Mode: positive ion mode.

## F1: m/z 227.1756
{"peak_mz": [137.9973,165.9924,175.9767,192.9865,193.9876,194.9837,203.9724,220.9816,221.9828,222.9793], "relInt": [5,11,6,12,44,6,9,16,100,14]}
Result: The ion is C12H23N2O2+. This scan alone may not settle the call. Some main peaks are unassigned, so the spectrum may be mixed. Elutes at 0.5 min.

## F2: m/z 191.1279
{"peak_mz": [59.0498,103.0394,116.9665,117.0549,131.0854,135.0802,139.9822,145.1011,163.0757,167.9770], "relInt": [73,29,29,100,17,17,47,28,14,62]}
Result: C9H19O4+; most likely C9H18O4 as [M+H]+. No structure assigned. Elutes at 6.0 min.

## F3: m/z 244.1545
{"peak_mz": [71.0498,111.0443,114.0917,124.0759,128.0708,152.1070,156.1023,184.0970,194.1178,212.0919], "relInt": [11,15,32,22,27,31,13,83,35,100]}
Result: The ion is C12H22NO4+. Elutes at 3.9 min.
Fragment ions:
- 194.1178 C11H16NO2+ loss of CH6O2
- 184.0970 C9H14NO3+ loss of C3H8O
- 156.1023 C8H14NO2+ loss of C4H8O2
- 152.1070 C9H14NO+ loss of C3H8O3
- 128.0708 C6H10NO2+
- 124.0759 C7H10NO+
- 114.0917 C6H12NO+
- 111.0443 C6H7O2+
- 71.0498 C4H7O+

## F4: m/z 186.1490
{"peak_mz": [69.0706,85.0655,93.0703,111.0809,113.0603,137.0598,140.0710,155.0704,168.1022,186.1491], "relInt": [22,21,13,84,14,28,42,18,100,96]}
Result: The ion is C10H20NO2+. May be an in-source fragment. Elutes at 1.7 min.

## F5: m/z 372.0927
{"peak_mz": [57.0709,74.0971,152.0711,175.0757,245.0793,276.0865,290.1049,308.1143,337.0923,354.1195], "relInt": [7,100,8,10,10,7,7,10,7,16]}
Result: Tentative formulas, best first: C15H18NO10+ 0.88. If C15H18NO10+: peaks explained: 175.0757 C11H11O2+, 152.0711 C8H10NO2+, 57.0709 C4H9+. Elutes at 2.0 min.

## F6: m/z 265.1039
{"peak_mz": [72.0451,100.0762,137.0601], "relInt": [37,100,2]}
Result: Tentative formulas, best first: C10H21N2O2S2+ 0.19. Low-mass fragments fit 100.0762 C5H10NO+, 72.0451 C3H6NO+. Elutes at 8.0 min.

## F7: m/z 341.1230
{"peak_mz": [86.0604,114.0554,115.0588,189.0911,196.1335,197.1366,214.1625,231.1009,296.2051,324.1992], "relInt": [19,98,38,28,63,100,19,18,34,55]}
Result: Best ion formula, uncertain: C16H21O8+. This scan alone may not settle the call. Elutes at 4.0 min.

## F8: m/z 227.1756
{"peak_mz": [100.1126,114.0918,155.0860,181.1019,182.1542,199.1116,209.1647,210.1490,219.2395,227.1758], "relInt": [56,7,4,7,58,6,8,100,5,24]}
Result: C12H23N2O2+; most likely C12H22N2O2 as [M+H]+. No structure assigned. Elutes at 3.9 min.
Fragment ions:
- 227.1758 C12H23N2O2+ precursor
- 210.1490 C12H20NO2+ loss of NH3
- 209.1647 C12H21N2O+ loss of H2O
- 182.1542 C11H20NO+ loss of CH3NO
- 114.0918 C6H12NO+
- 100.1126 C6H14N+

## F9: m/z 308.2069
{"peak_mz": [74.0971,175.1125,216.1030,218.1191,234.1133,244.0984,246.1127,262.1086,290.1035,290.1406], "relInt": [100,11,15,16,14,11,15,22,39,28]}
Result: Best ion formula, uncertain: C14H30NO6+. The call may need more than this one scan. Elutes at 2.8 min.

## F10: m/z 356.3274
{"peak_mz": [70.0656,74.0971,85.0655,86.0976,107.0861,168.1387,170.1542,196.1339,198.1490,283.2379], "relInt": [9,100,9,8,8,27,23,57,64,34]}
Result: Low-mass fragments fit 170.1542 C10H20NO+, 168.1387 C10H18NO+, 107.0861 C8H11+, 85.0655 C5H9O+, 74.0971 C4H12N+, 70.0656 C4H8N+. Elutes at 6.9 min.

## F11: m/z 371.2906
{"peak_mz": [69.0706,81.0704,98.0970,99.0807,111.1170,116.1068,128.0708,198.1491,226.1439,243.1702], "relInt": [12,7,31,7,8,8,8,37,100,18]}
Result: Best ion formula, uncertain: C20H39N2O4+. Elutes at 7.9 min.
Fragment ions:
- 226.1439 C12H20NO3+
- 198.1491 C11H20NO2+
- 128.0708 C6H10NO2+
- 116.1068 C6H14NO+
- 111.1170 C8H15+
- 99.0807 C6H11O+
- 98.0970 C6H12N+
- 81.0704 C6H9+
- 69.0706 C5H9+

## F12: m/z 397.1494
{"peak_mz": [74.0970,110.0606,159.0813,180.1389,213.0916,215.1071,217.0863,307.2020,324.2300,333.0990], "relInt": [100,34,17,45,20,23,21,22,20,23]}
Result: C19H25O9+; most likely C19H24O9 as [M+H]+. No structure assigned. Elutes at 3.0 min.
Fragment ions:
- 333.0990 C17H17O7+ loss of C2H8O2
- 217.0863 C13H13O3+
- 215.1071 C14H15O2+
- 213.0916 C14H13O2+
- 159.0813 C11H11O+

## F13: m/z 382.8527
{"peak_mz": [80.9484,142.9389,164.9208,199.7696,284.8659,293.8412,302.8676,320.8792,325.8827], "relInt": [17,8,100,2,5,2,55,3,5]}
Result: Reads as inorganic or metal-containing ion. Elutes at 0.8 min.

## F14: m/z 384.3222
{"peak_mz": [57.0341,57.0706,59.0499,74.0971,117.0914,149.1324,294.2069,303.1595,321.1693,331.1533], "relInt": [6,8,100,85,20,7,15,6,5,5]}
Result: Tentative formulas, best first: C21H42N3O3+ 0.61. Top candidate: [M+H]+ of C21H41N3O3. If C21H42N3O3+: main product ions: 149.1324 C11H17+, 117.0914 C6H13O2+, 74.0971 C4H12N+, 59.0499 C3H7O+, 57.0706 C4H9+, 57.0341 C3H5O+. Elutes at 5.5 min.

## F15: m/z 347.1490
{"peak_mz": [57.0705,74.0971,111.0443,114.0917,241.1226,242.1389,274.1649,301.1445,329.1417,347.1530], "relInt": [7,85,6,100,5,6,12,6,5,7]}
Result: Best ion formula, uncertain: C19H23O6+. This scan alone may not settle the call. Some main peaks are unassigned, so the spectrum may be mixed. Elutes at 4.0 min.

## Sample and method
Source given for the study: environmental samples
Mass spectrometer: Q Exactive HF
Preparation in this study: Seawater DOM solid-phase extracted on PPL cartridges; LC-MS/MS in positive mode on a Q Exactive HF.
Method: LC-MS/MS positive mode, Q Exactive HF
Extract: PPL solid-phase extraction
Material: seawater dissolved organic matter
Setting: incubation experiment E3
Title: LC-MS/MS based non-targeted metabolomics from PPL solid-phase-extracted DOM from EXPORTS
